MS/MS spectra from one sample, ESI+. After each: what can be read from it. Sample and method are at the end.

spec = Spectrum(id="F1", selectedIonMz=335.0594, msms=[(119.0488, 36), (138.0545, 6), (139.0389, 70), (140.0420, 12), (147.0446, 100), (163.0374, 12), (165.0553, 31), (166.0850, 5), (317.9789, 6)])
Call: Fragments with one fitting formula: 139.0389 C7H7O3+. Formula candidates: C11H12N4NaO7+ 0.23. It comes off at 1.6 min.

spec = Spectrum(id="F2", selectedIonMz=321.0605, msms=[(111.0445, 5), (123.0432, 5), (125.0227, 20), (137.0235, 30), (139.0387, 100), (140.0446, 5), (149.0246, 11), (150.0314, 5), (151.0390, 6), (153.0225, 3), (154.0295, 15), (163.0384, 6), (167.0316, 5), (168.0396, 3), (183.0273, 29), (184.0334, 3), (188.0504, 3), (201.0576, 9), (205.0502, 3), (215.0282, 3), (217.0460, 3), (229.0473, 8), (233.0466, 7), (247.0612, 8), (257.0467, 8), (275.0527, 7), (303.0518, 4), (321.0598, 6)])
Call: Ion C15H13O8+, likely [M+H]+ of C15H12O8; structure open. This scan alone may not settle the call. (p = 0.71). It comes off at 1.6 min.
Peak assignments: 111.0445 = C6H7O2+ | 125.0227 = C6H5O3+ | 137.0235 = C7H5O3+ | 139.0387 = C7H7O3+ | 151.0390 = C8H7O3+ | 163.0384 = C9H7O3+ | 247.0612 = C13H11O5+ (loss of C2H2O3) | 321.0598 = C15H13O8+ (precursor)

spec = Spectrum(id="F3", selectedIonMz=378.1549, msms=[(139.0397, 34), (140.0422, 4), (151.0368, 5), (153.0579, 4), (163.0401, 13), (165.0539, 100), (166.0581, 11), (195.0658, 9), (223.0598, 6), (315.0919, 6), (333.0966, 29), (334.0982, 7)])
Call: Losses from the precursor: C2H7N to 333.0966. Fragments with one fitting formula: 139.0397 C7H7O3+. It comes off at 1.7 min.

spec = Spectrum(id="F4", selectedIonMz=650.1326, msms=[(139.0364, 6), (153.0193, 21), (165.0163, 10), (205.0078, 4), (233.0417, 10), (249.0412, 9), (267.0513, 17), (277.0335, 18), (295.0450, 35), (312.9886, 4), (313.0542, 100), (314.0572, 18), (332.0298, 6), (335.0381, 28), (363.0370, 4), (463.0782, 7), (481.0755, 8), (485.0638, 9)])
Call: Ion formula probably C28H28NO17+. It comes off at 1.9 min.

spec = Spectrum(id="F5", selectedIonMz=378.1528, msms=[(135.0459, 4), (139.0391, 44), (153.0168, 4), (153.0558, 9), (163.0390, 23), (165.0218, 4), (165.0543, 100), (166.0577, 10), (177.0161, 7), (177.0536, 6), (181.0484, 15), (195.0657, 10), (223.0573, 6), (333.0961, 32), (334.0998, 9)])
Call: Ion formula probably C19H24NO7+. (p = 0.89). It comes off at 2.5 min.
Peak assignments: 139.0391 = C7H7O3+ | 153.0558 = C8H9O3+ | 163.0390 = C9H7O3+ | 165.0543 = C9H9O3+ | 195.0657 = C10H11O4+ | 333.0961 = C17H17O7+ (loss of C2H7N)

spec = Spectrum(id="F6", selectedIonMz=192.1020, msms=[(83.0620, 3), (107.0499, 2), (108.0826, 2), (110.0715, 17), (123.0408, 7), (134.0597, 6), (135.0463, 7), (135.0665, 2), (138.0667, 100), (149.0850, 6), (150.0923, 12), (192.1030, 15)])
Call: Ion formula C11H14NO2+; adduct and structure open. This scan alone may not settle the call. It comes off at 2.8 min.

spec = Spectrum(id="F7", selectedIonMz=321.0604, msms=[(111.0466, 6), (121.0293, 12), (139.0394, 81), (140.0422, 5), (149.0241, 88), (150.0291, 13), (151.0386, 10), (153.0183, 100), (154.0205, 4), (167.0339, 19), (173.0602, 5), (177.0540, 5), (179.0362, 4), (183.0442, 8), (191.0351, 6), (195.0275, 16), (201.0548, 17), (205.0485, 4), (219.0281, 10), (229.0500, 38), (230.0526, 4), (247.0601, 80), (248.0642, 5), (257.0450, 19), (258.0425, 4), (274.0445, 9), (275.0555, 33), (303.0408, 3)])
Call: [M+H]+ of C15H12O8; best candidate, uncertain: Dihydromyricetin, O=C1c2c(O)cc(O)cc2OC(c2cc(O)c(O)c(O)c2)C1O. Class: Flavonoids. (p = 0.64). It comes off at 2.9 min.
Ranked candidates for C15H12O8 [M+H]+: Dihydromyricetin, O=C1c2c(O)cc(O)cc2OC(c2cc(O)c(O)c(O)c2)C1O: 64% | O=C1C(O)c2c(O)cc(O)cc2OC1c1ccc(O)c(O)c1O: 15% | O=C1c2c(O)cc(O)cc2OC(c2cc(O)c(O)cc2O)C1O: 5% | O=C1c2c(O)cc(O)cc2OC(c2c(O)cc(O)cc2O)C1O: 5% | not listed: 11%
Peak assignments: 121.0293 = C7H5O2+ | 139.0394 = C7H7O3+ | 149.0241 = C8H5O3+ | 151.0386 = C8H7O3+ | 153.0183 = C7H5O4+ | 167.0339 = C8H7O4+ | 173.0602 = C11H9O2+ | 177.0540 = C10H9O3+ | 183.0442 = C12H7O2+ | 191.0351 = C10H7O4+ | 201.0548 = C12H9O3+ | 219.0281 = C11H7O5+ | 229.0500 = C13H9O4+ (loss of C2H4O4) | 247.0601 = C13H11O5+ (loss of C2H2O3) | 257.0450 = C14H9O5+ (loss of CH2O2 + H2O) | 275.0555 = C14H11O6+ (loss of CH2O2)

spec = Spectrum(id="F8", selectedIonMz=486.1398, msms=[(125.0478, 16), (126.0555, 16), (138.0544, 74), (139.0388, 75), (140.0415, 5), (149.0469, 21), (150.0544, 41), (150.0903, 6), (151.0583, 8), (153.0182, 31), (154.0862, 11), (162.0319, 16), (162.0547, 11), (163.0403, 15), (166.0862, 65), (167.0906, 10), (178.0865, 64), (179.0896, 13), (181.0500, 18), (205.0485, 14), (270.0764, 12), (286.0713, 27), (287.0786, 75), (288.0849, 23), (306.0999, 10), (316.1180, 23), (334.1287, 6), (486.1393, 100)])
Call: Fragments with one fitting formula: 154.0862 C8H12NO2+, 126.0555 C6H8NO2+. It comes off at 3.0 min.

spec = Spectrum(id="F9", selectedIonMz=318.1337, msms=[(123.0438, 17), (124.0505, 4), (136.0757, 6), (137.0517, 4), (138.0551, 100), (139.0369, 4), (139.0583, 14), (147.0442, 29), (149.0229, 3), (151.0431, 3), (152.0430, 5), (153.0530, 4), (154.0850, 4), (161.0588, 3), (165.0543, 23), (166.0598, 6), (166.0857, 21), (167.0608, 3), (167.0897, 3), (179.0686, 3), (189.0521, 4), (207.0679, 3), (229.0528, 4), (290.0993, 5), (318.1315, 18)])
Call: Ion formula probably C17H20NO5+. (p = 0.69). It comes off at 3.0 min.
Peak assignments: 123.0438 = C7H7O2+ | 136.0757 = C8H10NO+ | 138.0551 = C7H8NO2+ | 147.0442 = C9H7O2+ | 165.0543 = C9H9O3+ | 166.0857 = C9H12NO2+ | 318.1315 = C17H20NO5+ (precursor)

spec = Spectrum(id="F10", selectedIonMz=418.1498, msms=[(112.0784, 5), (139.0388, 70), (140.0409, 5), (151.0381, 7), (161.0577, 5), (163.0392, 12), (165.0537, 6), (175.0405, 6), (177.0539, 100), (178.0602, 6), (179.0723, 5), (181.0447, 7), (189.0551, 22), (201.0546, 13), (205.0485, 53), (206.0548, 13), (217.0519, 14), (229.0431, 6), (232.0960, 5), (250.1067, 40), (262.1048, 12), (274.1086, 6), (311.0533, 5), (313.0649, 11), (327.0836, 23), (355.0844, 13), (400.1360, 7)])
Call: Likely CCN1C(=O)CCC1c1c(O)cc(O)c2c1OC(c1cc(O)c(O)c(O)c1)C(O)C2 or a close isomer (C21H23NO8, [M+H]+). This scan alone may not settle the call. (p = 0.80). It comes off at 3.3 min.
Ranked candidates for C21H23NO8 [M+H]+: CCN1C(=O)CCC1c1c(O)cc(O)c2c1OC(c1cc(O)c(O)c(O)c1)C(O)C2: 46% | not listed: 54%
Peak assignments: 139.0388 = C7H7O3+ | 163.0392 = C9H7O3+ | 177.0539 = C10H9O3+ | 189.0551 = C11H9O3+ | 201.0546 = C12H9O3+ | 250.1067 = C13H16NO4+ | 274.1086 = C15H16NO4+

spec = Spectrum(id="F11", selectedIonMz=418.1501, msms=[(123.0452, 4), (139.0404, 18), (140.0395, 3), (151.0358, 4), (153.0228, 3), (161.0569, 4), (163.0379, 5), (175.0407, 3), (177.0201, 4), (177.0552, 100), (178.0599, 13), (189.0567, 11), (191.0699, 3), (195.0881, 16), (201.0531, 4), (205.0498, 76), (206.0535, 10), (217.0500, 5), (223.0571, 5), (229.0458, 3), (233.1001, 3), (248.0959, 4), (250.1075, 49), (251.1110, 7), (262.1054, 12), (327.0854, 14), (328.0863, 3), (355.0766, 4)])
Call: [M+H]+ of C21H23NO8; best candidate, uncertain: CCN1C(=O)CCC1c1c(O)cc(O)c2c1OC(c1cc(O)c(O)c(O)c1)C(O)C2. Class: Flavonoids. (p = 0.70). It comes off at 3.3 min.
Ranked candidates for C21H23NO8 [M+H]+: CCN1C(=O)CCC1c1c(O)cc(O)c2c1OC(c1cc(O)c(O)c(O)c1)C(O)C2: 70% | not listed: 30%
Peak assignments: 177.0552 = C10H9O3+ | 205.0498 = C11H9O4+ | 217.0500 = C12H9O4+ | 250.1075 = C13H16NO4+ | 327.0854 = C18H15O6+ (loss of C3H9NO2)

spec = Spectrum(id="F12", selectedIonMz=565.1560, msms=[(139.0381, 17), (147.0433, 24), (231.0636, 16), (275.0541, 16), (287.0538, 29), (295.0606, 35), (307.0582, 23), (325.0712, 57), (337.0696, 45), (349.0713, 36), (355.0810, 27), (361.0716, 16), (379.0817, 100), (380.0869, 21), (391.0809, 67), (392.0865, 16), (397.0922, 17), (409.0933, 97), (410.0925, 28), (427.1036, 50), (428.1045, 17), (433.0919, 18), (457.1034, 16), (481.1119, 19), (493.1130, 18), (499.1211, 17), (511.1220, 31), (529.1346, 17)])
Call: Ion formula C26H29O14+; adduct and structure open. It comes off at 3.4 min.

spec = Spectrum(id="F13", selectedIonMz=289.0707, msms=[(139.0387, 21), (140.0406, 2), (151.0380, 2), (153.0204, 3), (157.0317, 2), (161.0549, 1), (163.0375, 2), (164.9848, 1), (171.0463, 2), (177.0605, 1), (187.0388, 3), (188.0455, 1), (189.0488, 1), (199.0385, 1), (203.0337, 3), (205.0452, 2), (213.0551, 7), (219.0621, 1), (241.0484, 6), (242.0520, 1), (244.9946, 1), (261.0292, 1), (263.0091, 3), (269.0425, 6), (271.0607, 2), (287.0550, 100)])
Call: Ion C15H13O6+, likely [M+H]+ of C15H12O6; structure open. It comes off at 3.5 min.

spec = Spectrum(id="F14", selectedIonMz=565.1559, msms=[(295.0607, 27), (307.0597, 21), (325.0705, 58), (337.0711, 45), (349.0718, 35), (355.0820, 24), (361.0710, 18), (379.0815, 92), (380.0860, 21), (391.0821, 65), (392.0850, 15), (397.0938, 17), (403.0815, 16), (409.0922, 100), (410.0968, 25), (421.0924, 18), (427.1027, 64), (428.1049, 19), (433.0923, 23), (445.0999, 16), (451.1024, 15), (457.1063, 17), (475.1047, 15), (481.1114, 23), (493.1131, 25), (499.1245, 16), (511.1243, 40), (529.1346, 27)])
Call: Ion formula C26H29O14+; adduct and structure open. Class: Flavonoids. (p = 1.00). It comes off at 3.6 min.
Peak assignments: 295.0607 = C17H11O5+ | 307.0597 = C18H11O5+ | 325.0705 = C18H13O6+ | 337.0711 = C19H13O6+ | 355.0820 = C19H15O7+ | 397.0938 = C21H17O8+ | 403.0815 = C23H15O7+ | 421.0924 = C23H17O8+ | 427.1027 = C22H19O9+ | 433.0923 = C24H17O8+ | 445.0999 = C18H21O13+ | 451.1024 = C24H19O9+ | 475.1047 = C26H19O9+ (loss of H10O5) | 493.1131 = C26H21O10+ (loss of H8O4) | 499.1245 = C25H23O11+ (loss of CH6O3) | 511.1243 = C26H23O11+ (loss of 3 H2O) | 529.1346 = C26H25O12+ (loss of 2 H2O)

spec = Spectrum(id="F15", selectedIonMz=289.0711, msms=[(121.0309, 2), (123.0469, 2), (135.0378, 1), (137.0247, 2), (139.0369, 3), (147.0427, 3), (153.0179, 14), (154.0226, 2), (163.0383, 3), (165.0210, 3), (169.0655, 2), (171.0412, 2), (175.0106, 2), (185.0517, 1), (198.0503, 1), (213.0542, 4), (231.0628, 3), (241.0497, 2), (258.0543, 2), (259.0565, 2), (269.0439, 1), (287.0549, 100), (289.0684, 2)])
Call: Likely calcium adduct ion: CaC9H17N2O6+. (p = 0.69). It comes off at 4.0 min.

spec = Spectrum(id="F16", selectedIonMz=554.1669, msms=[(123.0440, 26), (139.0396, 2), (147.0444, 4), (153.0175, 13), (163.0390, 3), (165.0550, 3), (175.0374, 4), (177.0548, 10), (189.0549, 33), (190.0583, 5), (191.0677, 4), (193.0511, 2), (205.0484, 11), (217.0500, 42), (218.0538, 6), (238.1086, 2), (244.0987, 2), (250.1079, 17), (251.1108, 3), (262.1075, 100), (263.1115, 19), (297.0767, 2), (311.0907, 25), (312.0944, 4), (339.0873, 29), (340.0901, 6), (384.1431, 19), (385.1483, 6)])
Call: [M+H]+ of C28H27NO11; best candidate, uncertain: Purines I-IV gallate, CCN1C(=O)CCC1c1c(O)cc(O)c2c1OC(c1ccc(O)c(O)c1)C(OC(=O)c1cc(O)c(O)c(O)c1)C2. Class: Flavonoids. (p = 0.68). It comes off at 4.1 min.
Ranked candidates for C28H27NO11 [M+H]+: Purines I-IV gallate, CCN1C(=O)CCC1c1c(O)cc(O)c2c1OC(c1ccc(O)c(O)c1)C(OC(=O)c1cc(O)c(O)c(O)c1)C2: 68% | not listed: 32%
Peak assignments: 123.0440 = C7H7O2+ | 147.0444 = C9H7O2+ | 153.0175 = C7H5O4+ | 177.0548 = C10H9O3+ | 189.0549 = C11H9O3+ | 217.0500 = C12H9O4+ | 250.1079 = C13H16NO4+ | 262.1075 = C14H16NO4+ | 311.0907 = C18H15O5+ | 339.0873 = C19H15O6+ | 384.1431 = C21H22NO6+

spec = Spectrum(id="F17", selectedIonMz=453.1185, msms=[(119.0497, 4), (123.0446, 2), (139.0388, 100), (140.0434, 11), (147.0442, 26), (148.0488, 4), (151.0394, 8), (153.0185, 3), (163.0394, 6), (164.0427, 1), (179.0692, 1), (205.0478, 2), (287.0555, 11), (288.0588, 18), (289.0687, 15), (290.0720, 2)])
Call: Tentatively Epigallocatechin 3-O-p-coumarate, O=C(C=Cc1ccc(O)cc1)OC1Cc2c(O)cc(O)cc2OC1c1cc(O)c(O)c(O)c1 or a related isomer (C24H20O9, [M+H]+). Class: Flavonoids. (p = 0.52). It comes off at 4.1 min.
Ranked candidates for C24H20O9 [M+H]+: Epigallocatechin 3-O-p-coumarate, O=C(C=Cc1ccc(O)cc1)OC1Cc2c(O)cc(O)cc2OC1c1cc(O)c(O)c(O)c1: 38% | not listed: 62%
Peak assignments: 119.0497 = C8H7O+ | 139.0388 = C7H7O3+ | 147.0442 = C9H7O2+ | 151.0394 = C8H7O3+ | 163.0394 = C9H7O3+ | 287.0555 = C15H11O6+

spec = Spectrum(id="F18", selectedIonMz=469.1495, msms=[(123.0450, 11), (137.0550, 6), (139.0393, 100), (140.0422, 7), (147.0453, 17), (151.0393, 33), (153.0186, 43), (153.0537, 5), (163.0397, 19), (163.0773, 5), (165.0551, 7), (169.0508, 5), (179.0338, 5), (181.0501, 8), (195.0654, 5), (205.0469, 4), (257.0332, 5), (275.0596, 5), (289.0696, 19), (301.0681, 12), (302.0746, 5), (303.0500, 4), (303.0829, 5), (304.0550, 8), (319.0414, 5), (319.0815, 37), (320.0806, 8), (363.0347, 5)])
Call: Ion formula probably C25H25O9+. (p = 0.80). It comes off at 4.2 min.
Ranked candidates for C25H24O9 [M+H]+: COc1cc(C2Oc3cc(C4Oc5cc(O)cc(O)c5CC4O)ccc3OC2CO)ccc1O: 7% | COc1cc(C2Oc3ccc(C4Oc5cc(O)cc(O)c5CC4O)cc3OC2CO)ccc1O: 4% | not listed: 89%
Peak assignments: 123.0450 = C7H7O2+ | 139.0393 = C7H7O3+ | 151.0393 = C8H7O3+ | 153.0186 = C7H5O4+ | 163.0397 = C9H7O3+ | 165.0551 = C9H9O3+ | 179.0338 = C9H7O4+ | 181.0501 = C9H9O4+ | 195.0654 = C10H11O4+ | 303.0500 = C15H11O7+ | 319.0815 = C16H15O7+

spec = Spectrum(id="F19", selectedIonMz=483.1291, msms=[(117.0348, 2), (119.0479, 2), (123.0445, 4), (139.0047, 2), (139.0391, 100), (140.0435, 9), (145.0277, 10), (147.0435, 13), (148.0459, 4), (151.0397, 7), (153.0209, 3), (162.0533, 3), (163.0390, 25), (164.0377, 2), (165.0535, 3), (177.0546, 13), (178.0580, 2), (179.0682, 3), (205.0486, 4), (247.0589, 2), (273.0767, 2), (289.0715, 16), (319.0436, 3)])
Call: Tentatively Epigallocatechin-3-O-ferulate, COc1cc(C=CC(=O)OC2Cc3c(O)cc(O)cc3OC2c2cc(O)c(O)c(O)c2)ccc1O or a related isomer (C25H22O10, [M+H]+). Class: Flavonoids. (p = 0.52). It comes off at 4.3 min.
Ranked candidates for C25H22O10 [M+H]+: Epigallocatechin-3-O-ferulate, COc1cc(C=CC(=O)OC2Cc3c(O)cc(O)cc3OC2c2cc(O)c(O)c(O)c2)ccc1O: 36% | not listed: 64%
Peak assignments: 123.0445 = C7H7O2+ | 139.0391 = C7H7O3+ | 145.0277 = C9H5O2+ | 147.0435 = C9H7O2+ | 151.0397 = C8H7O3+ | 163.0390 = C9H7O3+ | 177.0546 = C10H9O3+ | 289.0715 = C15H13O6+

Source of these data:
Source given for the study: food metagenome
Acquired on: maXis
Preparation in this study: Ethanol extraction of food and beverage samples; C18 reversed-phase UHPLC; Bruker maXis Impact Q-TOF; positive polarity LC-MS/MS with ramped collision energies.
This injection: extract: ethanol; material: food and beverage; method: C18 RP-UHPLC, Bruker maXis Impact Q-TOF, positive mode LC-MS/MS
Study: Global Foodomics dataset 3500
Keywords: food
